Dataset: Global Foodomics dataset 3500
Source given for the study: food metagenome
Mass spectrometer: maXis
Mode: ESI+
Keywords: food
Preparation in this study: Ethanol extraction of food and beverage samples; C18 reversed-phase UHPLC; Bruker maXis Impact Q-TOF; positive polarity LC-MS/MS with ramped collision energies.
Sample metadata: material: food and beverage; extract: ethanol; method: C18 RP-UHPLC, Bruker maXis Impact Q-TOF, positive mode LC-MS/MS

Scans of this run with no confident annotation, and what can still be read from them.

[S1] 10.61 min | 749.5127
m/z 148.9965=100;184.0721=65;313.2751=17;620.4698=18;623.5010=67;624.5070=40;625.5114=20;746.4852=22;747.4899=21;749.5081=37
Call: Precursor loses C5H7NO3 to 620.4698. No confident formula. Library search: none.

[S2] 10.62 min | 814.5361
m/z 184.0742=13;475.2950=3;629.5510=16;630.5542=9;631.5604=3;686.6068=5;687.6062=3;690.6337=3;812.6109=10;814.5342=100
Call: Best ion formula, uncertain: C45H78NNaO8P+.

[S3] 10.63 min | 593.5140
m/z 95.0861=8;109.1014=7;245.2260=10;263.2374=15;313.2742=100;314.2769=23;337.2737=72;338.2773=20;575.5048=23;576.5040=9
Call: Best ion formula, uncertain: C37H69O5+.
Annotated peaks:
95.0861 = C7H11+
109.1014 = C8H13+
245.2260 = C18H29+
263.2374 = C18H31O+
313.2742 = C19H37O3+
337.2737 = C21H37O3+
575.5048 = C37H67O4+ (H2O lost)

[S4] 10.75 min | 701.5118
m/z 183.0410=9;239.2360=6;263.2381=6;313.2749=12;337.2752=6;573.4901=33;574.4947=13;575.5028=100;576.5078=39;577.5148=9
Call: Tentatively 1-palmitoyl-2-linoleoyl-glycero-3-phosphoethanol, CCCCCC=CCC=CCCCCCCCC(=O)OC(COC(=O)CCCCCCCCCCCCCCC)COP(=O)(O)OCC or a related isomer (C39H73O8P, [M+H]+).
Annotated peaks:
183.0410 = C5H12O5P+
239.2360 = C16H31O+
575.5028 = C37H67O4+
Ranked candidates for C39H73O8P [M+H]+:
1-palmitoyl-2-linoleoyl-glycero-3-phosphoethanol, CCCCCC=CCC=CCCCCCCCC(=O)OC(COC(=O)CCCCCCCCCCCCCCC)COP(=O)(O)OCC (0.55)
CCCCCC=CCC=CCCCCCCCC(=O)OCC(COP(=O)(O)OCC)OC(=O)CCCCCCCCCCCCCCC (0.13)
CCCCCC=CCC=CCCCCCCCC(=O)OC(COC(=O)C(C)CCCCCCCCCCCCC)COP(=O)(O)OCC (0.03)
other (0.29)

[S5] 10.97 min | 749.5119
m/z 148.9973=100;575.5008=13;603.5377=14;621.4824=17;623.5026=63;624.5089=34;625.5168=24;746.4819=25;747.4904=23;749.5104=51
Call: Likely formula C41H75O8P ([M+Na]+, ion C41H75NaO8P+).
Annotated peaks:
148.9973 = C2H7NaO4P+
625.5168 = C39H70NaO4+
749.5104 = C41H75NaO8P+ precursor
Ranked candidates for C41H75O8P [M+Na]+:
CCCCCC=CCC=CCCCCCCCC(=O)OC(COC(=O)CCCCCCCC=CCCCCCCCC)COP(=O)(O)OCC (0.30)
CCCCCC=CCC=CCC=CCCCCCCC(=O)OC(COC(=O)CCCCCCCCCCCCCCC)COP(=O)(O)OCC (0.09)
other (0.61)

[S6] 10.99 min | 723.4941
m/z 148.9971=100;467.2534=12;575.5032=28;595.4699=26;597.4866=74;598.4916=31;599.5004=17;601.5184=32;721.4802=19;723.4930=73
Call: Tentatively CCCCCC=CCC=CCCCCCCCC(=O)OCC(COP(=O)(O)OCC)OC(=O)CCCCCCCCCCCCCCC or a related isomer (C39H73O8P, [M+Na]+). This ion alone may not settle the call.
Annotated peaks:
148.9971 = C2H7NaO4P+
467.2534 = C23H41NaO6P+
575.5032 = C37H67O4+
599.5004 = C37H68NaO4+
601.5184 = C37H70NaO4+
723.4930 = C39H73NaO8P+ precursor

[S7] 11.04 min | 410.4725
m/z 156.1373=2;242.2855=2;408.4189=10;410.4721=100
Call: Best ion formula, uncertain: C28H60N+. This scan alone may not settle the call.

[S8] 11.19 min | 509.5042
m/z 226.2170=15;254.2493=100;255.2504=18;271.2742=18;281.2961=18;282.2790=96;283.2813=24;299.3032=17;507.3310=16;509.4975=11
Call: The ion is C32H65N2O2+. This scan alone may not settle the call.

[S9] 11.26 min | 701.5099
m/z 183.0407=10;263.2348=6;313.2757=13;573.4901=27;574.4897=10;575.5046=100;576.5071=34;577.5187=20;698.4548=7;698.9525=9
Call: Tentatively CCCCCC=CCC=CCCCCCCCC(=O)OCC(COP(=O)(O)OCC)OC(=O)CCCCCCCCCCCCCCC or a related isomer (C39H73O8P, [M+H]+). This scan alone may not settle the call.
Annotated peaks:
183.0407 = C5H12O5P+
575.5046 = C37H67O4+
577.5187 = C37H69O4+
Ranked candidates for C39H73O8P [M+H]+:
1-palmitoyl-2-linoleoyl-glycero-3-phosphoethanol, CCCCCC=CCC=CCCCCCCCC(=O)OC(COC(=O)CCCCCCCCCCCCCCC)COP(=O)(O)OCC (0.28)
CCCCCC=CCC=CCCCCCCCC(=O)OCC(COP(=O)(O)OCC)OC(=O)CCCCCCCCCCCCCCC (0.10)
other (0.62)

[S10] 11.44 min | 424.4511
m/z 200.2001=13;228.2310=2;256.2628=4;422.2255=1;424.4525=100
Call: Tentatively N-hexadecyldodecanamide, CCCCCCCCCCCCCCCCNC(=O)CCCCCCCCCCC or a related isomer (C28H57NO, [M+H]+).
Annotated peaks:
200.2001 = C12H26NO+
228.2310 = C14H30NO+
256.2628 = C16H34NO+
424.4525 = C28H58NO+ precursor
Ranked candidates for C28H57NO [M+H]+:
N-hexadecyldodecanamide, CCCCCCCCCCCCCCCCNC(=O)CCCCCCCCCCC (0.52)
N-dodecylhexadecanamide, CCCCCCCCCCCCCCCC(=O)NCCCCCCCCCCCC (0.26)
other (0.22)

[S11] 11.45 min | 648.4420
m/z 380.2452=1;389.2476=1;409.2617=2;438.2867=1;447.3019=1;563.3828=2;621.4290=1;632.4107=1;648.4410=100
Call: Best ion formula, uncertain: C39H63NNaO3S+. This scan alone may not settle the call.
Annotated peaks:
389.2476 = C22H38NaO2S+
621.4290 = C38H62NaO3S+ (HCN lost)
632.4107 = C38H59NNaO3S+ (CH4 lost)
648.4410 = C39H63NNaO3S+ precursor

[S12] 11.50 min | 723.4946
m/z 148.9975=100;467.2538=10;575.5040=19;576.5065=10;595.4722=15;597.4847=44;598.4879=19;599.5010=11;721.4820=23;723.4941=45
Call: Tentatively CCCCCC=CCC=CCCCCCCCC(=O)OCC(COP(=O)(O)OCC)OC(=O)CCCCCCCCCCCCCCC or a related isomer (C39H73O8P, [M+Na]+).
Annotated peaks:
148.9975 = C2H7NaO4P+
467.2538 = C23H41NaO6P+
575.5040 = C37H67O4+
599.5010 = C37H68NaO4+
723.4941 = C39H73NaO8P+ precursor
Ranked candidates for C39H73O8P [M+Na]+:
1-palmitoyl-2-linoleoyl-glycero-3-phosphoethanol, CCCCCC=CCC=CCCCCCCCC(=O)OC(COC(=O)CCCCCCCCCCCCCCC)COP(=O)(O)OCC (0.30)
CCCCCC=CCC=CCCCCCCCC(=O)OCC(COP(=O)(O)OCC)OC(=O)CCCCCCCCCCCCCCC (0.20)
CCCCCC=CCC=CCCCCCCCC(=O)OC(COC(=O)C(C)CCCCCCCCCCCCC)COP(=O)(O)OCC (0.04)
other (0.46)

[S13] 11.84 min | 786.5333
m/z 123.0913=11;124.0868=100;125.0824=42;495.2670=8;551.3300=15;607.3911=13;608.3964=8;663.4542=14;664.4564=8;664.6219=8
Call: Small ions: 124.0868 C6H10N3+, 123.0913 C7H11N2+. No confident formula. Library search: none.

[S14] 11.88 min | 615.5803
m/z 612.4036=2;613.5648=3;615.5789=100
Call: Best ion formula, uncertain: C38H76N2NaO2+. This scan alone may not settle the call.

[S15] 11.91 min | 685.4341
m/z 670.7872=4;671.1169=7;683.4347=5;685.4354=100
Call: The ion is C42H63NaO4P+. This ion alone may not settle the call.

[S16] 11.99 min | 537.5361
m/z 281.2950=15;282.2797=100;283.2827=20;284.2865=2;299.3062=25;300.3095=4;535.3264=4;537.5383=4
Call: Tentatively N-[2-(hexadecanoylamino)ethyl]hexadecanamide, CCCCCCCCCCCCCCCC(=O)NCCNC(=O)CCCCCCCCCCCCCCC or a related isomer (C34H68N2O2, [M+H]+). Class: Fatty Acyls.
Annotated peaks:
281.2950 = C18H37N2+
282.2797 = C18H36NO+
299.3062 = C18H39N2O+
537.5383 = C34H69N2O2+ precursor
Ranked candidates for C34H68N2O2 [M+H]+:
N-[2-(hexadecanoylamino)ethyl]hexadecanamide, CCCCCCCCCCCCCCCC(=O)NCCNC(=O)CCCCCCCCCCCCCCC (0.68)
other (0.32)

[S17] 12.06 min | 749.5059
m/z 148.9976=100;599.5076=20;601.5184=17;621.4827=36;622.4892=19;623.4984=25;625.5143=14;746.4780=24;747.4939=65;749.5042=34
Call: Tentatively CCCCCC=CCC=CCCCCCCCC(=O)OC(COC(=O)CCCCCCCC=CCCCCCCCC)COP(=O)(O)OCC or a related isomer (C41H75O8P, [M+Na]+).
Annotated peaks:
148.9976 = C2H7NaO4P+
625.5143 = C39H70NaO4+
749.5042 = C41H75NaO8P+ precursor
Ranked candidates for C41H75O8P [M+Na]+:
CCCCCC=CCC=CCCCCCCCC(=O)OC(COC(=O)CCCCCCCC=CCCCCCCCC)COP(=O)(O)OCC (0.51)
CCC=CCC=CCC=CCCCCCCCCCC(=O)OC(COC(=O)CCCCCCCCCCCCCCC)COP(=O)(O)OCC (0.08)
CCCC=CCC=CCCCCCCCC(=O)OC(COC(=O)CCCCCCCCCC=CCCCCCCCC)COP(=O)(O)OCC (0.04)
other (0.37)

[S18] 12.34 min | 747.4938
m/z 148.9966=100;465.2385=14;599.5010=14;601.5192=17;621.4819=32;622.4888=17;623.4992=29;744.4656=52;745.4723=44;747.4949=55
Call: Likely formula C41H73O8P ([M+Na]+, ion C41H73NaO8P+).
Annotated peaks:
148.9966 = C2H7NaO4P+
601.5192 = C39H69O4+
623.4992 = C39H68NaO4+
747.4949 = C41H73NaO8P+ precursor
Ranked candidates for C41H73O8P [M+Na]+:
CCC=CCC=CCC=CCCCCCCCC(=O)OC(COC(=O)CCCCCCCC=CCCCCCCCC)COP(=O)(O)OCC (0.24)
CCCC=CCC=CCCCCCCCC(=O)OCC(COP(=O)(O)OCC)OC(=O)CCCCCCCCCC=CCC=CCCCCC (0.07)
other (0.69)

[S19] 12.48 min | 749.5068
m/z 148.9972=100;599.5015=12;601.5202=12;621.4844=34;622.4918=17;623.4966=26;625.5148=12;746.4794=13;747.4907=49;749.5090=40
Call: Tentatively CCCCCC=CCC=CCCCCCCCC(=O)OC(COC(=O)CCCCCCCC=CCCCCCCCC)COP(=O)(O)OCC or a related isomer (C41H75O8P, [M+Na]+). Class: Glycerophospholipids.
Annotated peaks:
148.9972 = C2H7NaO4P+
601.5202 = C39H69O4+
625.5148 = C39H70NaO4+
749.5090 = C41H75NaO8P+ precursor
Ranked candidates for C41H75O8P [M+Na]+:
CCCCCC=CCC=CCCCCCCCC(=O)OC(COC(=O)CCCCCCCC=CCCCCCCCC)COP(=O)(O)OCC (0.51)
CCC=CCC=CCC=CCCCCCCCCCC(=O)OC(COC(=O)CCCCCCCCCCCCCCC)COP(=O)(O)OCC (0.08)
CCCC=CCC=CCCCCCCCC(=O)OC(COC(=O)CCCCCCCCCC=CCCCCCCCC)COP(=O)(O)OCC (0.04)
other (0.37)

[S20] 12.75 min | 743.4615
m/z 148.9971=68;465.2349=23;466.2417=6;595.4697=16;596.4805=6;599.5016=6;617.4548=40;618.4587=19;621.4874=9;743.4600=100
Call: Tentatively CCC=CCC=CCC=CCCCCCCCC(=O)OCC(COP(=O)(O)OCC)OC(=O)CCCCCCCC=CCC=CCC=CCC or a related isomer (C41H69O8P, [M+Na]+).
Annotated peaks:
148.9971 = C2H7NaO4P+
743.4600 = C41H69NaO8P+ precursor
Ranked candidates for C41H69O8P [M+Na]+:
CCC=CCC=CCC=CCCCCCCCC(=O)OCC(COP(=O)(O)OCC)OC(=O)CCCCCCCC=CCC=CCC=CCC (0.51)
CCC=CCC=CCC=CCCCCCCCCCC(=O)OC(COC(=O)CCCCCC=CCC=CCC=CCC)COP(=O)(O)OCC (0.11)
other (0.38)

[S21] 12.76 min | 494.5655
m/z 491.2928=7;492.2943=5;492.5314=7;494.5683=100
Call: The ion is C34H72N+. This scan alone may not settle the call.

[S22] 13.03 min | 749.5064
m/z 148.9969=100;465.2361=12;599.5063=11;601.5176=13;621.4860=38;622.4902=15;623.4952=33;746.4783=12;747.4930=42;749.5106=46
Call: Tentatively CCCCCC=CCC=CCCCCCCCC(=O)OC(COC(=O)CCCCCCCC=CCCCCCCCC)COP(=O)(O)OCC or a related isomer (C41H75O8P, [M+Na]+). Class: Glycerophospholipids.
Annotated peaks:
148.9969 = C2H7NaO4P+
465.2361 = C23H39NaO6P+
749.5106 = C41H75NaO8P+ precursor
Ranked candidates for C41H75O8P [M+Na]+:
CCCCCC=CCC=CCCCCCCCC(=O)OC(COC(=O)CCCCCCCC=CCCCCCCCC)COP(=O)(O)OCC (0.51)
CCC=CCC=CCC=CCCCCCCCCCC(=O)OC(COC(=O)CCCCCCCCCCCCCCC)COP(=O)(O)OCC (0.08)
CCCC=CCC=CCCCCCCCC(=O)OC(COC(=O)CCCCCCCCCC=CCCCCCCCC)COP(=O)(O)OCC (0.04)
other (0.37)

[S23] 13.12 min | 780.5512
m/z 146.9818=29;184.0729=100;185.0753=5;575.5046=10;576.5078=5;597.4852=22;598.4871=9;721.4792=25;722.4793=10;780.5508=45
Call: Best ion formula, uncertain: C42H80NNaO8P+.
Annotated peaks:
146.9818 = C2H5NaO4P+
575.5046 = C37H67O4+
721.4792 = C39H71NaO8P+ (C3H9N lost)
780.5508 = C42H80NNaO8P+ precursor

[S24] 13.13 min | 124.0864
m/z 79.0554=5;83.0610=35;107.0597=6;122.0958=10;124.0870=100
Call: The ion is C6H10N3+. This scan alone may not settle the call.
Annotated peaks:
83.0610 = C4H7N2+ (C2H3N lost)
107.0597 = C6H7N2+ (NH3 lost)
124.0870 = C6H10N3+ precursor

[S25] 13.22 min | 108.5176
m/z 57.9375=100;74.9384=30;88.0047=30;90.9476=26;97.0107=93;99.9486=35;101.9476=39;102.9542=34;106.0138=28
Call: Likely inorganic or metal-containing ion. This scan alone may not settle the call.

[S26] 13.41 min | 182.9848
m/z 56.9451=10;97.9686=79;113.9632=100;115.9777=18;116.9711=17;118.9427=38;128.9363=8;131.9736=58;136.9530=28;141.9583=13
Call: Likely inorganic or metal-containing ion.
